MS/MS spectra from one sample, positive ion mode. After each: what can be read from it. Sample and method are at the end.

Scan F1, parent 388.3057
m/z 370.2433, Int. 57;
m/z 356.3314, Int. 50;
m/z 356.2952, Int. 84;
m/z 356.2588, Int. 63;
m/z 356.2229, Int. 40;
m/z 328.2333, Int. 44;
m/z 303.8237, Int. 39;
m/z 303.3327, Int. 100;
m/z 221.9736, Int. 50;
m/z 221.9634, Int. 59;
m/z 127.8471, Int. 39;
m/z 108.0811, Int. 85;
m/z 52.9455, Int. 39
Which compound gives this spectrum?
Tentative composition C21H42NO5+. This ion alone may not settle the call. RT 770 s.

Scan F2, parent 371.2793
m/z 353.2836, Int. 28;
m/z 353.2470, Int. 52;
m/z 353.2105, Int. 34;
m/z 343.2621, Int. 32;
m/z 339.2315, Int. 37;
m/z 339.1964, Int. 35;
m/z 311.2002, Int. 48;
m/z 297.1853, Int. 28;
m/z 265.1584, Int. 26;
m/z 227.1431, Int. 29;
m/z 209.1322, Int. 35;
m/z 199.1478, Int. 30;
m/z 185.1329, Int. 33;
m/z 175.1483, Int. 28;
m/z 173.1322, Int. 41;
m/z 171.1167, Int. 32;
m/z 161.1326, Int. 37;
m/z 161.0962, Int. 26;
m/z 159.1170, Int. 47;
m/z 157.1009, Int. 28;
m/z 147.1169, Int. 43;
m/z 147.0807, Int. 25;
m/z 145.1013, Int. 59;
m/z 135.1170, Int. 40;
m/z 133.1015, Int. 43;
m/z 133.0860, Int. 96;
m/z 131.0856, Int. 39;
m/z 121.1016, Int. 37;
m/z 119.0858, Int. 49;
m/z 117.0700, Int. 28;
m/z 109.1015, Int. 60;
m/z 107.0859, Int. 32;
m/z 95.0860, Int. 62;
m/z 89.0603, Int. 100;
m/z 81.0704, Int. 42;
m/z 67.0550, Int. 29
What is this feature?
Tentative composition C21H39O5+. RT 780 s.
Fragment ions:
67.0550 = C5H7+
81.0704 = C6H9+
95.0860 = C7H11+
107.0859 = C8H11+
109.1015 = C8H13+
117.0700 = C9H9+
119.0858 = C9H11+
121.1016 = C9H13+
131.0856 = C10H11+
133.1015 = C10H13+
135.1170 = C10H15+
145.1013 = C11H13+
147.0807 = C10H11O+
147.1169 = C11H15+
157.1009 = C12H13+
159.1170 = C12H15+
161.0962 = C11H13O+
161.1326 = C12H17+
171.1167 = C13H15+
173.1322 = C13H17+
175.1483 = C13H19+
185.1329 = C14H17+
199.1478 = C15H19+

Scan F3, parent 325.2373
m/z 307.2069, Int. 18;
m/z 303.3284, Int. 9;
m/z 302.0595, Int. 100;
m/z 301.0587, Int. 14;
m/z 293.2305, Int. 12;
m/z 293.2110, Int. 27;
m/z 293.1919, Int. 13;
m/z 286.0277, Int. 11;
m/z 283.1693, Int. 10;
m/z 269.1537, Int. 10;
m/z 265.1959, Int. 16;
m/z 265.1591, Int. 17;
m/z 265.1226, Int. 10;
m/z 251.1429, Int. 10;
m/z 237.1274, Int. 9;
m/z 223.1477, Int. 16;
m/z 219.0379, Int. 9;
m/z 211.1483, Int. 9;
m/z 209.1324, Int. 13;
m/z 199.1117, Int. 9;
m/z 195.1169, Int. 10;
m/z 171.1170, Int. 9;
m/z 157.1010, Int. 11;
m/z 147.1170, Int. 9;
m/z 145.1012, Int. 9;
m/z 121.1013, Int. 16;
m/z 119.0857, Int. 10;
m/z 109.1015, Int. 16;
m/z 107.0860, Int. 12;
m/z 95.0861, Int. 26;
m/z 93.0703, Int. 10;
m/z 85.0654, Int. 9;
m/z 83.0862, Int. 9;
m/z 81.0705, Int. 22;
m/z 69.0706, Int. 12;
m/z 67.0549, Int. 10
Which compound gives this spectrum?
Tentative composition C19H33O4+. A better scan would help confirm this. RT 773 s.

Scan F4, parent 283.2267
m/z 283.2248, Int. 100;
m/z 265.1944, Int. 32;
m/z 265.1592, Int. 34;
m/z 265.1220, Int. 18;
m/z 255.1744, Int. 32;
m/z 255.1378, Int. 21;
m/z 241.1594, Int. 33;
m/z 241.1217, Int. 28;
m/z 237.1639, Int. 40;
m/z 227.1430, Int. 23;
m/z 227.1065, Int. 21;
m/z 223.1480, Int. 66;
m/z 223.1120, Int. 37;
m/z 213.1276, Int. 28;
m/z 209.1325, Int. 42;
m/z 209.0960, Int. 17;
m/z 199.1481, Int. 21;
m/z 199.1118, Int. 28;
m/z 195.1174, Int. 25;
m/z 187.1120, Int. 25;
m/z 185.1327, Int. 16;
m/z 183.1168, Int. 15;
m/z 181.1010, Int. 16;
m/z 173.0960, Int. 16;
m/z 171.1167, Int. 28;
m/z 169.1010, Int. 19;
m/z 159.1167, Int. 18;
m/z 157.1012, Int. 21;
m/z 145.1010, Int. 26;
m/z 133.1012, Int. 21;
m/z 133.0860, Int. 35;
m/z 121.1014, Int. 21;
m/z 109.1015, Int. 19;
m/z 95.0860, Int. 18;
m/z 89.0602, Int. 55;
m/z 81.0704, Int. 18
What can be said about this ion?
C17H31O3+; most likely C17H30O3 as [M+H]+. No structure assigned. RT 766 s.

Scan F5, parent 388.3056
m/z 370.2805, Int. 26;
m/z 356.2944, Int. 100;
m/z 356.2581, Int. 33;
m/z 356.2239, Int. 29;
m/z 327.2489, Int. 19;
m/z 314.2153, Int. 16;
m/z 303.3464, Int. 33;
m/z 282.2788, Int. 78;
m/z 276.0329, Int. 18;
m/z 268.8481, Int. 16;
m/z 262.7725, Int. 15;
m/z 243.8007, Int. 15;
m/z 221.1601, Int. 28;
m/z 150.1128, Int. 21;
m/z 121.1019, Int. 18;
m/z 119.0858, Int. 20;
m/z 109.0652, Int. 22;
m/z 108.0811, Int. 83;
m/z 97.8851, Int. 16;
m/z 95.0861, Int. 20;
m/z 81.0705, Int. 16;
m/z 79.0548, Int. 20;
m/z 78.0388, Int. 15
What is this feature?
Fragments with one fitting formula: 150.1128 C6H16NO3+, 121.1019 C9H13+, 119.0858 C9H11+, 109.0652 C7H9O+, 108.0811 C7H10N+, 95.0861 C7H11+, 81.0705 C6H9+, 79.0548 C6H7+. No confident formula. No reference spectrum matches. RT 776 s.

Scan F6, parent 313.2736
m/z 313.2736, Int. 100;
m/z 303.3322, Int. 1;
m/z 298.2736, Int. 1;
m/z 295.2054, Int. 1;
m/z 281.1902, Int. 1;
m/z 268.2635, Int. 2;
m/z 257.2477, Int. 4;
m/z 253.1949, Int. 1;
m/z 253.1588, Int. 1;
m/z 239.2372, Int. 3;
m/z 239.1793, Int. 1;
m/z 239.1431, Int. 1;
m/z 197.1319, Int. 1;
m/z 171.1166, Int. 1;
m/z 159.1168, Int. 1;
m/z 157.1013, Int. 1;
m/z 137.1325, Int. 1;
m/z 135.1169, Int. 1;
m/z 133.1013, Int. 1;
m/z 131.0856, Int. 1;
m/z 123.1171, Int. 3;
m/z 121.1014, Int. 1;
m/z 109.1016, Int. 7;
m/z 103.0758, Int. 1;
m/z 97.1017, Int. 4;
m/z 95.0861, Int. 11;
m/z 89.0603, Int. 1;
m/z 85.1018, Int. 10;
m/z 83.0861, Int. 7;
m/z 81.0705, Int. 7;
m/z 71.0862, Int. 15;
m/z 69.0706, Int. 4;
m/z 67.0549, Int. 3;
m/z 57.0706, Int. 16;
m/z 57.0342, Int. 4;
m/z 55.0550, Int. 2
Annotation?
Likely the lipid MG 16:0 (C19H38O4, [M+H-H2O]+). RT 775 s.
Fragment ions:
55.0550 = C4H7+
57.0342 = C3H5O+
57.0706 = C4H9+
67.0549 = C5H7+
69.0706 = C5H9+
71.0862 = C5H11+
81.0705 = C6H9+
83.0861 = C6H11+
85.1018 = C6H13+
95.0861 = C7H11+
97.1017 = C7H13+
103.0758 = C5H11O2+
109.1016 = C8H13+
121.1014 = C9H13+
123.1171 = C9H15+
131.0856 = C10H11+
133.1013 = C10H13+
135.1169 = C10H15+
137.1325 = C10H17+
159.1168 = C12H15+
239.2372 = C16H31O+ (loss of C3H6O2)
257.2477 = C16H33O2+ (loss of C3H4O)
313.2736 = C19H37O3+ (precursor)

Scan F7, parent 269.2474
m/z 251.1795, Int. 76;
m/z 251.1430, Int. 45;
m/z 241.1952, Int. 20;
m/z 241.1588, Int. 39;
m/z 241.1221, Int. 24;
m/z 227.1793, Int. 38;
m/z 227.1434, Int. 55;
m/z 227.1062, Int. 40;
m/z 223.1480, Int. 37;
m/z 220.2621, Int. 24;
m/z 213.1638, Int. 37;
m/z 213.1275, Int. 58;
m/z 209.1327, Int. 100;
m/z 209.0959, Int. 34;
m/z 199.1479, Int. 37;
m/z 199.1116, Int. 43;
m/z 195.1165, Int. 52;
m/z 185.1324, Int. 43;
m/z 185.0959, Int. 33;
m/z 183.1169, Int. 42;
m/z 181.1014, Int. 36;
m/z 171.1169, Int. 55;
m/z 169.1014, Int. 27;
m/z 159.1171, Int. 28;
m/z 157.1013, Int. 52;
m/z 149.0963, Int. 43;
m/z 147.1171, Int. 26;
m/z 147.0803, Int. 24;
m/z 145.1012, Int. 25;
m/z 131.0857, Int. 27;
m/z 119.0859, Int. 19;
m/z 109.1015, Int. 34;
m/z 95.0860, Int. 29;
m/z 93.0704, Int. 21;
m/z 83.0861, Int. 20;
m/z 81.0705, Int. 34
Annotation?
Tentative composition C17H33O2+. This ion alone may not settle the call. RT 782 s.

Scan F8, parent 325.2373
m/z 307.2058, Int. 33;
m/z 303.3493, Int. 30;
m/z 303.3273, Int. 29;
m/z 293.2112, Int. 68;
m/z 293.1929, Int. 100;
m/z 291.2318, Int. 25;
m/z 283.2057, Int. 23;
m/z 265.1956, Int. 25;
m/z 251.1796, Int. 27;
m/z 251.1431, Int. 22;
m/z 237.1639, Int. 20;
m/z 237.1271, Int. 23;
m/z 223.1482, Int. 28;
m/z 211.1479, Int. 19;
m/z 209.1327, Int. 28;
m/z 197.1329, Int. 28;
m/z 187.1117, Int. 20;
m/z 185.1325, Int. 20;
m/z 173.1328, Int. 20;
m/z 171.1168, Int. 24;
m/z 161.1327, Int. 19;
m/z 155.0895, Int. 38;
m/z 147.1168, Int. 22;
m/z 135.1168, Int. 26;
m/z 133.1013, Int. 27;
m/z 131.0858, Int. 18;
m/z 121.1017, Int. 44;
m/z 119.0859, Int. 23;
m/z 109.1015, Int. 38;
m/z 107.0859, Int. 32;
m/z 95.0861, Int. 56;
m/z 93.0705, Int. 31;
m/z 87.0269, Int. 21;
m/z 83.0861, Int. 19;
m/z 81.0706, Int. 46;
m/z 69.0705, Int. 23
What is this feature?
Tentative composition C19H33O4+. RT 779 s.
Fragment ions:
69.0705 = C5H9+
81.0706 = C6H9+
83.0861 = C6H11+
93.0705 = C7H9+
95.0861 = C7H11+
107.0859 = C8H11+
109.1015 = C8H13+
119.0859 = C9H11+
121.1017 = C9H13+
131.0858 = C10H11+
133.1013 = C10H13+
135.1168 = C10H15+
147.1168 = C11H15+
161.1327 = C12H17+
171.1168 = C13H15+
173.1328 = C13H17+
209.1327 = C16H17+
211.1479 = C16H19+
223.1482 = C17H19+
237.1639 = C18H21+ (loss of CH12O4)
293.2112 = C18H29O3+ (loss of CH4O)

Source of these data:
Listed for the study as a whole: Synechococcus, environmental samples
Instrument: Orbitrap QExactive HF
Preparation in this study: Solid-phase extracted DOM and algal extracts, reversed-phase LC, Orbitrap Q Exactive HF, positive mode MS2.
Material: mixture of algal extract and marine DOM
Title: DOM Interlab-LCMS 2021 - lab15
